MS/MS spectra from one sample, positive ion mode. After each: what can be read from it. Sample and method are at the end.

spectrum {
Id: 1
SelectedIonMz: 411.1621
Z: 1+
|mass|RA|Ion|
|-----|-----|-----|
|89.0608|1|C4H9O2+|
|95.0869|1|C7H11+|
|189.0180|1||
|301.1401|3|C16H22NaO4+ (C2H6O5 lost)|
|343.2255|1||
|395.3931|1||
|411.1621|100|precursor|
}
Ion C18H28NaO9+, likely [M+Na]+ of C18H28O9; structure open. Another ion of the same compound would help confirm this. Estimated probability 0.75. RT = 9.2 min

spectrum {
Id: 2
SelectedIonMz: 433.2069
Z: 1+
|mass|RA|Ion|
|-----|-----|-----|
|83.0497|6|C5H7O+|
|98.9845|6||
|111.0443|15|C6H7O2+|
|127.0752|4|C7H11O2+|
|155.0701|100|C8H11O3+|
|156.0735|10||
|173.0807|21|C8H13O4+|
|217.1068|15|C10H17O5+|
|389.1800|8|C18H29O9+ (C2H4O lost)|
|433.2065|28|precursor|
}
Tentatively 1,4,7,14,17,20-hexaoxacyclohexacosane-8,13,21,26-tetrone, O=C1CCCCC(=O)OCCOCCOC(=O)CCCCC(=O)OCCOCCO1 (C20H32O10, [M+H]+). Class: Carboxylic acids and derivatives. Estimated probability 0.67. RT = 9.2 min.
Ranked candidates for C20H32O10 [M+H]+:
1,4,7,14,17,20-hexaoxacyclohexacosane-8,13,21,26-tetrone, O=C1CCCCC(=O)OCCOCCOC(=O)CCCCC(=O)OCCOCCO1: 0.67
not listed: 0.33

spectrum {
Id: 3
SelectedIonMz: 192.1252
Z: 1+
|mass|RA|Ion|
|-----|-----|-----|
|109.0763|47|C6H9N2+ (C3H5N3 lost)|
|110.0716|56|C5H8N3+ (C4H6N2 lost)|
|111.0919|37|C6H11N2+ (C3H3N3 lost)|
|112.0873|31|C5H10N3+ (C4H4N2 lost)|
|135.0441|39||
|136.0868|33|C7H10N3+ (C2H4N2 lost)|
|149.0842|32||
|150.1045|46||
|151.0997|67||
|192.1241|100|precursor|
}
The ion is C9H14N5+. Estimated probability 0.96. RT = 9.2 min

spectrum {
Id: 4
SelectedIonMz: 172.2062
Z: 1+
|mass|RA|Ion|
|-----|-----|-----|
|83.0860|6|C6H11+ (C5H15N lost)|
|88.1125|5|C5H14N+ (C6H12 lost)|
|92.0373|9||
|111.0443|4||
|116.1436|5|C7H18N+ (C4H8 lost)|
|128.1434|28|C8H18N+ (C3H8 lost)|
|129.0562|3||
|133.0634|10||
|155.0701|5||
|172.2058|100|precursor|
}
Ion C11H26N+, likely [M+H]+ of C11H25N; structure open. Class: Organonitrogen compounds. A better scan would help confirm this. Estimated probability 0.78. RT = 9.2 min

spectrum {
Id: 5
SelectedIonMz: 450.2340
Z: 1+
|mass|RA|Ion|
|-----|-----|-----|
|83.0496|5|C5H7O+|
|111.0443|12|C6H7O2+|
|129.0546|3||
|155.0701|100|C8H11O3+|
|156.0735|10||
|173.0807|20|C8H13O4+|
|217.1069|17|C10H17O5+|
|389.1798|10|C18H29O9+ (C2H7NO lost)|
|433.2063|70|C20H33O10+ (NH3 lost)|
|434.2097|21||
}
Likely 1,4,7,14,17,20-hexaoxacyclohexacosane-8,13,21,26-tetrone, O=C1CCCCC(=O)OCCOCCOC(=O)CCCCC(=O)OCCOCCO1 (C20H32O10, [M+NH4]+). Estimated probability 0.74. RT = 9.3 min.
Ranked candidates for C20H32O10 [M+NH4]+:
1,4,7,14,17,20-hexaoxacyclohexacosane-8,13,21,26-tetrone, O=C1CCCCC(=O)OCCOCCOC(=O)CCCCC(=O)OCCOCCO1: 0.74
not listed: 0.26

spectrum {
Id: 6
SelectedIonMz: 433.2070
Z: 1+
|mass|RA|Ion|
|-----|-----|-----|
|83.0497|6|C5H7O+|
|98.9846|33||
|111.0443|14|C6H7O2+|
|129.0546|5|C6H9O3+|
|155.0702|100|C8H11O3+|
|156.0735|12||
|173.0808|21|C8H13O4+|
|217.1069|16|C10H17O5+|
|389.1804|10|C18H29O9+ (C2H4O lost)|
|433.2065|34|precursor|
}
Tentatively 1,4,7,14,17,20-hexaoxacyclohexacosane-8,13,21,26-tetrone, O=C1CCCCC(=O)OCCOCCOC(=O)CCCCC(=O)OCCOCCO1 (C20H32O10, [M+H]+). Estimated probability 0.66. RT = 9.3 min.
Ranked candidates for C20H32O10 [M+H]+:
1,4,7,14,17,20-hexaoxacyclohexacosane-8,13,21,26-tetrone, O=C1CCCCC(=O)OCCOCCOC(=O)CCCCC(=O)OCCOCCO1: 0.66
not listed: 0.34

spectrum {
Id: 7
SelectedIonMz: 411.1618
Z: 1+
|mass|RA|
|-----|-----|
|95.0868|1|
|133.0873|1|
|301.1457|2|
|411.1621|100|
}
Ion formula probably C18H28NaO9+. Another ion of the same compound would help confirm this. RT = 9.3 min

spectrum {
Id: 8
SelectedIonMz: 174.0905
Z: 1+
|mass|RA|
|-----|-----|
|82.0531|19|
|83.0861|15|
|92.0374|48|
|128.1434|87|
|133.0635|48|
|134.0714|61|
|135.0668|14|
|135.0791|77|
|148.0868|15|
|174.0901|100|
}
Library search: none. Formula: undetermined. Fragments with one fitting formula: 83.0861 C6H11+. RT = 9.3 min

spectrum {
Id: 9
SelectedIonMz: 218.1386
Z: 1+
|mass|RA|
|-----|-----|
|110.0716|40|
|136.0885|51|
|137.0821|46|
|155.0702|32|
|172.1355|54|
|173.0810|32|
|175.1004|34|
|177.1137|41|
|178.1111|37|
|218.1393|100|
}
Ion formula probably C10H20NO4+. RT = 9.3 min

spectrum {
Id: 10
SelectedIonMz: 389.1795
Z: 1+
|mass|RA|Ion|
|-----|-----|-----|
|83.0504|7|C5H7O+|
|105.0703|6|C8H9+|
|111.0443|14|C6H7O2+|
|149.0233|100|C8H5O3+|
|155.0701|85|C8H11O3+|
|156.0757|10||
|167.0338|14|C8H7O4+|
|173.0809|28|C8H13O4+|
|217.1069|14|C10H17O5+ (C8H12O4 lost)|
|389.1798|35|precursor|
}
Tentatively 1,4,7,14,17-pentaoxacyclotricosane-8,13,18,23-tetrone, O=C1CCCCC(=O)OCCOC(=O)CCCCC(=O)OCCOCCO1 (C18H28O9, [M+H]+). Estimated probability 0.64. RT = 9.3 min.
Ranked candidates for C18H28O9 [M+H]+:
1,4,7,14,17-pentaoxacyclotricosane-8,13,18,23-tetrone, O=C1CCCCC(=O)OCCOC(=O)CCCCC(=O)OCCOCCO1: 0.64
not listed: 0.36

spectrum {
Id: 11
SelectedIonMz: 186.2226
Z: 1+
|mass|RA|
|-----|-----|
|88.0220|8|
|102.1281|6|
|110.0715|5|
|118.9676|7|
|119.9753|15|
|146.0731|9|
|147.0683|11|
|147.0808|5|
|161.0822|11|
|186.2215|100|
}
Ion formula probably C12H28N+. May be an in-source fragment. RT = 9.3 min

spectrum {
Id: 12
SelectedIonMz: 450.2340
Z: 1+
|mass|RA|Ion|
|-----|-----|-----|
|83.0496|4|C5H7O+|
|111.0443|12|C6H7O2+|
|155.0701|100|C8H11O3+|
|156.0735|9||
|173.0807|21|C8H13O4+|
|217.1069|17|C10H17O5+|
|389.1804|12|C18H29O9+ (C2H7NO lost)|
|433.2064|85|C20H33O10+ (NH3 lost)|
|434.2098|24||
|435.2124|4||
}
Likely 1,4,7,14,17,20-hexaoxacyclohexacosane-8,13,21,26-tetrone, O=C1CCCCC(=O)OCCOCCOC(=O)CCCCC(=O)OCCOCCO1 (C20H32O10, [M+NH4]+). Estimated probability 0.74. RT = 9.4 min.
Ranked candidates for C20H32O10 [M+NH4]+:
1,4,7,14,17,20-hexaoxacyclohexacosane-8,13,21,26-tetrone, O=C1CCCCC(=O)OCCOCCOC(=O)CCCCC(=O)OCCOCCO1: 0.74
not listed: 0.26

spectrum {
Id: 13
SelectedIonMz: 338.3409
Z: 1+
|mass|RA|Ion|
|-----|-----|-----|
|81.0705|36|C6H9+|
|83.0861|47|C6H11+|
|95.0860|36|C7H11+|
|97.1016|45|C7H13+|
|109.1028|21||
|111.1185|22||
|121.1029|20||
|135.1169|24|C10H15+|
|321.3211|31||
|338.3416|100|precursor|
}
Ion C22H44NO+, likely [M+H]+ of C22H43NO; structure open. Estimated probability 0.96. RT = 9.4 min

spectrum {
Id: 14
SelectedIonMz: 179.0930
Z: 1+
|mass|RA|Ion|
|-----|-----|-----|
|95.0608|27|C5H7N2+ (C3H4N2O lost)|
|97.0764|16|C5H9N2+ (C3H2N2O lost)|
|110.0716|17|C5H8N3+ (C3H3NO lost)|
|111.0919|11|C6H11N2+ (C2N2O lost)|
|112.0872|15|C5H10N3+ (C3HNO lost)|
|136.0869|23|C7H10N3+ (HNCO lost)|
|137.0821|100|C6H9N4+ (C2H2O lost)|
|138.1023|23||
|139.0977|17||
|179.0928|23|precursor|
}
Ion C8H11N4O+, likely [M+H]+ of C8H10N4O; structure open. Estimated probability 0.82. RT = 9.4 min

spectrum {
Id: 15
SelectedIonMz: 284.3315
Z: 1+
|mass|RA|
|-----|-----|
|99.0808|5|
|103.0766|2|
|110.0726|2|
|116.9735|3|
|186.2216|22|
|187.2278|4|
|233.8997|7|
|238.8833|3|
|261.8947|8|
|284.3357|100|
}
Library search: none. Formula: undetermined. RT = 9.4 min

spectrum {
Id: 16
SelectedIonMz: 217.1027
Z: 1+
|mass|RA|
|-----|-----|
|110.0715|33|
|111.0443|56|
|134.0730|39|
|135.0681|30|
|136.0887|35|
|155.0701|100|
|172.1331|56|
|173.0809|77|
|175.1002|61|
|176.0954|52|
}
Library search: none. Formula: undetermined. RT = 9.4 min

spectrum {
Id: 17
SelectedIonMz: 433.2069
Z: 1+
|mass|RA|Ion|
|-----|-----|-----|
|83.0497|7|C5H7O+|
|111.0443|13|C6H7O2+|
|127.0754|4||
|129.0547|5|C6H9O3+|
|155.0701|100|C8H11O3+|
|156.0735|11||
|173.0807|22|C8H13O4+|
|217.1069|16|C10H17O5+|
|389.1801|9|C18H29O9+ (C2H4O lost)|
|433.2064|34|precursor|
}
Tentatively 1,4,7,14,17,20-hexaoxacyclohexacosane-8,13,21,26-tetrone, O=C1CCCCC(=O)OCCOCCOC(=O)CCCCC(=O)OCCOCCO1 (C20H32O10, [M+H]+). Class: Carboxylic acids and derivatives. Estimated probability 0.67. RT = 9.4 min.
Ranked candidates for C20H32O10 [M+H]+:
1,4,7,14,17,20-hexaoxacyclohexacosane-8,13,21,26-tetrone, O=C1CCCCC(=O)OCCOCCOC(=O)CCCCC(=O)OCCOCCO1: 0.67
not listed: 0.33

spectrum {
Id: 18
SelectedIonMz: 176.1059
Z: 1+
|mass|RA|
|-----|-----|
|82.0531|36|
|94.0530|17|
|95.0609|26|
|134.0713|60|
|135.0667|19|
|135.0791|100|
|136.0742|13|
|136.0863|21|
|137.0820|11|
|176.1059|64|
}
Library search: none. Formula: undetermined. RT = 9.4 min

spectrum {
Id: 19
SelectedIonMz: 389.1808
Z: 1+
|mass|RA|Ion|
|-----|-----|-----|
|83.0497|8|C5H7O+|
|111.0443|18|C6H7O2+|
|127.0770|7||
|149.0233|97|C8H5O3+|
|155.0702|100|C8H11O3+|
|156.0737|9||
|167.0338|11|C8H7O4+|
|173.0808|31|C8H13O4+|
|217.1067|15|C10H17O5+ (C8H12O4 lost)|
|389.1801|38|precursor|
}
Tentatively 1,4,7,14,17-pentaoxacyclotricosane-8,13,18,23-tetrone, O=C1CCCCC(=O)OCCOC(=O)CCCCC(=O)OCCOCCO1 (C18H28O9, [M+H]+). Estimated probability 0.65. RT = 9.4 min.
Ranked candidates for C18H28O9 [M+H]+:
1,4,7,14,17-pentaoxacyclotricosane-8,13,18,23-tetrone, O=C1CCCCC(=O)OCCOC(=O)CCCCC(=O)OCCOCCO1: 0.65
not listed: 0.35

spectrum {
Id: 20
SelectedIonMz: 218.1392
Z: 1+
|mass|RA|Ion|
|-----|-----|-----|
|110.0716|39||
|136.0887|52|C9H12O+•|
|137.0838|39|C8H11NO+•|
|155.0702|32|C8H11O3+ (C2H9NO lost)|
|172.1331|36|C9H18NO2+ (CH2O2 lost)|
|175.0978|33|C8H15O4+ (C2H5N lost)|
|176.0956|35||
|177.1133|45|C8H17O4+ (C2H3N lost)|
|178.1111|40||
|218.1395|100|precursor|
}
Ion formula probably C10H20NO4+. Estimated probability 0.85. RT = 9.4 min

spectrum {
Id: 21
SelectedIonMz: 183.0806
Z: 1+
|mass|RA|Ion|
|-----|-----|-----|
|97.0764|10||
|105.0338|100|C7H5O+ benzoyl|
|106.0372|9||
|112.0872|9||
|113.9638|12||
|116.9721|13||
|117.9799|25||
|138.1026|9||
|161.9693|7||
|183.0800|21|precursor|
}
Likely Benzophenone, O=C(c1ccccc1)c1ccccc1 (C13H10O, [M+H]+). Estimated probability 0.74. RT = 9.4 min.
Ranked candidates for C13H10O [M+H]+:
Benzophenone, O=C(c1ccccc1)c1ccccc1: 0.74
not listed: 0.26

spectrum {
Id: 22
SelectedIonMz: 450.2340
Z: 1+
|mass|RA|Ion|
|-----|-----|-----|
|83.0497|5|C5H7O+|
|111.0442|10|C6H7O2+|
|155.0701|100|C8H11O3+|
|156.0735|9||
|173.0807|20|C8H13O4+|
|217.1069|17|C10H17O5+|
|389.1805|10|C18H29O9+ (C2H7NO lost)|
|433.2065|84|C20H33O10+ (NH3 lost)|
|434.2098|27||
|435.2096|3||
}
Likely 1,4,7,14,17,20-hexaoxacyclohexacosane-8,13,21,26-tetrone, O=C1CCCCC(=O)OCCOCCOC(=O)CCCCC(=O)OCCOCCO1 (C20H32O10, [M+NH4]+). Estimated probability 0.74. RT = 9.5 min.
Ranked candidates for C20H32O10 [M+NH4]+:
1,4,7,14,17,20-hexaoxacyclohexacosane-8,13,21,26-tetrone, O=C1CCCCC(=O)OCCOCCOC(=O)CCCCC(=O)OCCOCCO1: 0.74
not listed: 0.26

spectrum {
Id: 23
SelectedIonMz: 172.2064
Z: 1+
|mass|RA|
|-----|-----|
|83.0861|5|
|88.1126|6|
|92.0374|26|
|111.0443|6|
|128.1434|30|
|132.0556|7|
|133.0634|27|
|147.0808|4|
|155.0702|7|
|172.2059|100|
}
Ion formula probably C11H26N+. A better scan would help confirm this. RT = 9.5 min

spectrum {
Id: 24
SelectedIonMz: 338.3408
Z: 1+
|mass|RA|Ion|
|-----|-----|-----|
|81.0713|18|C6H9+|
|83.0860|35|C6H11+|
|95.0869|16|C7H11+|
|97.1016|32|C7H13+|
|109.1028|19||
|111.1170|17|C8H15+|
|121.1028|16||
|135.1183|16|C10H15+|
|321.3209|14||
|338.3413|100|precursor|
}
Ion C22H44NO+, likely [M+H]+ of C22H43NO; structure open. Estimated probability 0.94. RT = 9.5 min

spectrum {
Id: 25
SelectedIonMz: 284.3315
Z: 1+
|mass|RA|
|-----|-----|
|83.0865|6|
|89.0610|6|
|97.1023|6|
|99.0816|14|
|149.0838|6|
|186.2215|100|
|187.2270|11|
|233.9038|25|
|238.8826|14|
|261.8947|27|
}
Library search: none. Formula candidates: C19H42N+ (score 0.21, explains 27%). Fragments with one fitting formula: 83.0865 C6H11+. RT = 9.5 min

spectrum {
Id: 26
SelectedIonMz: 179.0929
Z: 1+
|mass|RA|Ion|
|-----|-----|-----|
|95.0608|31|C5H7N2+ (C3H4N2O lost)|
|97.0764|18|C5H9N2+ (C3H2N2O lost)|
|110.0716|17|C5H8N3+ (C3H3NO lost)|
|111.0919|11|C6H11N2+ (C2N2O lost)|
|112.0872|13|C5H10N3+ (C3HNO lost)|
|136.0869|19|C7H10N3+ (HNCO lost)|
|137.0821|100|C6H9N4+ (C2H2O lost)|
|138.1024|22||
|139.0979|17||
|179.0927|21|precursor|
}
Ion C8H11N4O+, likely [M+H]+ of C8H10N4O; structure open. Estimated probability 0.82. RT = 9.5 min

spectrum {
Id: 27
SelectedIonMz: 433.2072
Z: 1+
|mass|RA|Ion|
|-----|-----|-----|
|83.0497|7|C5H7O+|
|111.0443|15|C6H7O2+|
|127.0755|5|C7H11O2+|
|129.0546|5|C6H9O3+|
|155.0702|100|C8H11O3+|
|156.0736|10||
|173.0808|21|C8H13O4+|
|217.1069|15|C10H17O5+|
|389.1800|8|C18H29O9+ (C2H4O lost)|
|433.2065|29|precursor|
}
Tentatively 1,4,7,14,17,20-hexaoxacyclohexacosane-8,13,21,26-tetrone, O=C1CCCCC(=O)OCCOCCOC(=O)CCCCC(=O)OCCOCCO1 (C20H32O10, [M+H]+). Estimated probability 0.67. RT = 9.5 min.
Ranked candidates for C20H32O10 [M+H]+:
1,4,7,14,17,20-hexaoxacyclohexacosane-8,13,21,26-tetrone, O=C1CCCCC(=O)OCCOCCOC(=O)CCCCC(=O)OCCOCCO1: 0.67
not listed: 0.33

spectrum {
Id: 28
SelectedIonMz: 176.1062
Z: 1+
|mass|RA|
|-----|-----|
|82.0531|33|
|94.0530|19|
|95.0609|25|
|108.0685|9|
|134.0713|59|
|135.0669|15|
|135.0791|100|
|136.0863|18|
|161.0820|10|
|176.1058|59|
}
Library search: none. Formula: undetermined. RT = 9.5 min

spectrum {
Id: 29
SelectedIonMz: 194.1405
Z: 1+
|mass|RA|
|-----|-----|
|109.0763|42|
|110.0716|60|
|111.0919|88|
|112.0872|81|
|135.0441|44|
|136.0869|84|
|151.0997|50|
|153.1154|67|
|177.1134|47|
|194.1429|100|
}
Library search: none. Formula candidates: C9H16N5+ (score 0.10, explains 62%). Mass differences fit NH3 to 177.1134. Fragments with one fitting formula: 111.0919 C6H11N2+, 109.0763 C6H9N2+. RT = 9.5 min

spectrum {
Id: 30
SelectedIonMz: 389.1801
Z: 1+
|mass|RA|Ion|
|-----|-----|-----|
|83.0497|8|C5H7O+|
|111.0444|16|C6H7O2+|
|149.0233|64|C8H5O3+|
|155.0701|100|C8H11O3+|
|156.0758|8||
|167.0360|7||
|173.0808|30|C8H13O4+|
|217.1069|17|C10H17O5+ (C8H12O4 lost)|
|345.1559|7|C16H25O8+ (C2H4O lost)|
|389.1801|36|precursor|
}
Tentatively 1,4,7,14,17-pentaoxacyclotricosane-8,13,18,23-tetrone, O=C1CCCCC(=O)OCCOC(=O)CCCCC(=O)OCCOCCO1 (C18H28O9, [M+H]+). Estimated probability 0.65. RT = 9.5 min.
Ranked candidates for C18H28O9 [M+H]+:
1,4,7,14,17-pentaoxacyclotricosane-8,13,18,23-tetrone, O=C1CCCCC(=O)OCCOC(=O)CCCCC(=O)OCCOCCO1: 0.65
not listed: 0.35

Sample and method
MS platform: Q Exactive
Preparation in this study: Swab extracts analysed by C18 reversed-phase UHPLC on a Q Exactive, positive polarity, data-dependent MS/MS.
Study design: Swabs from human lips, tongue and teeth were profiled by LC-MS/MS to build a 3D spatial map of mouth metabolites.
Method: C18 RP-UHPLC, Q Exactive, positive mode
Run type: standard
Project: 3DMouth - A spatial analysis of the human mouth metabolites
Keywords: Human, Swab, Mouth, Teeth
